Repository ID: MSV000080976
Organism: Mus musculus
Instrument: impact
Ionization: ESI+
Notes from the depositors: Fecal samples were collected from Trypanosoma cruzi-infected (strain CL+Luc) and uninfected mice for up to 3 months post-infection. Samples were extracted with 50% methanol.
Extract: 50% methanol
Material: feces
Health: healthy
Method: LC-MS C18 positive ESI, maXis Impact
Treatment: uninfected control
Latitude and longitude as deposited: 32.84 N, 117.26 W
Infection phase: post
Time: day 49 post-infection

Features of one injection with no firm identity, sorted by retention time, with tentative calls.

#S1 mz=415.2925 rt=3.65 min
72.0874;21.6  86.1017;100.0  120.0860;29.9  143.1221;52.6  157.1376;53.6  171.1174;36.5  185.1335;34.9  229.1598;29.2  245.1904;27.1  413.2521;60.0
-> Tentative composition C20H39N4O5+. Some main peaks are unassigned, so the spectrum may be mixed.

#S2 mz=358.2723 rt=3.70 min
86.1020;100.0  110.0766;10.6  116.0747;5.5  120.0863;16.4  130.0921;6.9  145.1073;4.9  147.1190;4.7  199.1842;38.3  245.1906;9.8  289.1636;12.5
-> Tentative composition C18H36N3O4+. Some main peaks are unassigned, so the spectrum may be mixed.

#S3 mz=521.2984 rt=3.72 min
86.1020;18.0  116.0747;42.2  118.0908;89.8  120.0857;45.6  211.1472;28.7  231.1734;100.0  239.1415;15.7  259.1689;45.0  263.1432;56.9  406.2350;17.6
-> Tentative composition C26H41N4O7+.

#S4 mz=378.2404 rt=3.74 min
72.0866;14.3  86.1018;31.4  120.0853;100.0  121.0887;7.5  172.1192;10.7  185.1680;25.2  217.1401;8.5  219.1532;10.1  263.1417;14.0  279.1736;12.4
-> Ion formula C20H32N3O4+; adduct and structure open. This scan alone may not settle the call. Some main peaks are unassigned, so the spectrum may be mixed.

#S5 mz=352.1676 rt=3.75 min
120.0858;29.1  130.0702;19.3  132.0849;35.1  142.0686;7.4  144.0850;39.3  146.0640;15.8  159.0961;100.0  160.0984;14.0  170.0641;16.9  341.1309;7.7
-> [M+H]+ of C20H21N3O3; probably Trp-Phe, NC(Cc1c[nH]c2ccccc12)C(=O)NC(Cc1ccccc1)C(=O)O or a near isomer. Some main peaks are unassigned, so the spectrum may be mixed.

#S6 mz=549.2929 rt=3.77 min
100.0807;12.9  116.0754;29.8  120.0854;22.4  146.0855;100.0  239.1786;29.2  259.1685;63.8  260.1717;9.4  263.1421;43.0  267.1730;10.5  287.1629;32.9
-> Tentative composition C27H41N4O8+.
Fragment ions: 146.0855: C9H10N2+•; 239.1786: C13H23N2O2+; 259.1685: C12H23N2O4+; 263.1421: C14H19N2O3+; 267.1730: C14H23N2O3+; 287.1629: C13H23N2O5+

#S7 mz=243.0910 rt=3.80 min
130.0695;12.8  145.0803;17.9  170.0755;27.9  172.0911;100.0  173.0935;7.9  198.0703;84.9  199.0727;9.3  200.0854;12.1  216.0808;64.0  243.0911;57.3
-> Tentative composition C12H11N4O2+. This scan alone may not settle the call. Some main peaks are unassigned, so the spectrum may be mixed.

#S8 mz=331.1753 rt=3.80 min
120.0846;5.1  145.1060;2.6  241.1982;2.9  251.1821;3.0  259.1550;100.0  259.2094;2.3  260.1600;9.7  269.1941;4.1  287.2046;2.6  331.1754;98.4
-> Tentative formulas, best first: C20H27O2S+, score 0.11.

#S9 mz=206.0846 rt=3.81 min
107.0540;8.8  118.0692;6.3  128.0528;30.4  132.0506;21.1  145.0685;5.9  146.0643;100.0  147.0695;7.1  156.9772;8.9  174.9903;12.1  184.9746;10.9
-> Tentative composition C11H12NO3+. Some main peaks are unassigned, so the spectrum may be mixed.

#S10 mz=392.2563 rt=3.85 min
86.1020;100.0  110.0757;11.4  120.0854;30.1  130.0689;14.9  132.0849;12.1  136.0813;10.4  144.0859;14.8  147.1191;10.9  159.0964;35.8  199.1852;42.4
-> Likely formula C21H33N3O4 ([M+H]+, ion C21H34N3O4+). Some main peaks are unassigned, so the spectrum may be mixed.

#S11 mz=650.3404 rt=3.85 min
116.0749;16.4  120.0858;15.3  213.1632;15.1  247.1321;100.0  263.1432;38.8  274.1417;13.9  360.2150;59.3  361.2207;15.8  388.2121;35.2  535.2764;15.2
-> Likely formula C31H47N5O10 ([M+H]+, ion C31H48N5O10+). Class: Carboxylic acids and derivatives.
Fragment ions: 247.1321: C10H19N2O5+; 274.1417: C11H20N3O5+; 360.2150: C16H30N3O6+; 535.2764: C26H39N4O8+

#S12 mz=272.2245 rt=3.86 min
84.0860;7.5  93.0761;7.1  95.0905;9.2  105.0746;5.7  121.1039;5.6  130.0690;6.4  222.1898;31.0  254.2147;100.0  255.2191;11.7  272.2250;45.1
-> Likely formula C15H29NO3 ([M+H]+, ion C15H30NO3+). This scan alone may not settle the call.
Fragment ions: 254.2147: C15H28NO2+ (loss of H2O); 272.2250: C15H30NO3+ (precursor)
Chance of each structure for C15H29NO3 [M+H]+: COC(=O)CCCCCCCC1CCC(O)C(C)N1 (43%); other (57%)

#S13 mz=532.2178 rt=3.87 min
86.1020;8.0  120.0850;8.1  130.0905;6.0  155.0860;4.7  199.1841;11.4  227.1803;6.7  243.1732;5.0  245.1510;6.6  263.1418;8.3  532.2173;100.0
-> No confident match or formula.

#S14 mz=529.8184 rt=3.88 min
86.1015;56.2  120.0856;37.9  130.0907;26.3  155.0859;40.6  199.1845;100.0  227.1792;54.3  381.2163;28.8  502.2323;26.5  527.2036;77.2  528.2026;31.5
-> No annotation.

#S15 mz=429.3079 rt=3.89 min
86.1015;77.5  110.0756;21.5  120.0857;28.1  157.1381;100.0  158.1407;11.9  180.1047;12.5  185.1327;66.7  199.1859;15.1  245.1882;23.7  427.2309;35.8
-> Likely formula C21H40N4O5 ([M+H]+, ion C21H41N4O5+). Some main peaks are unassigned, so the spectrum may be mixed.
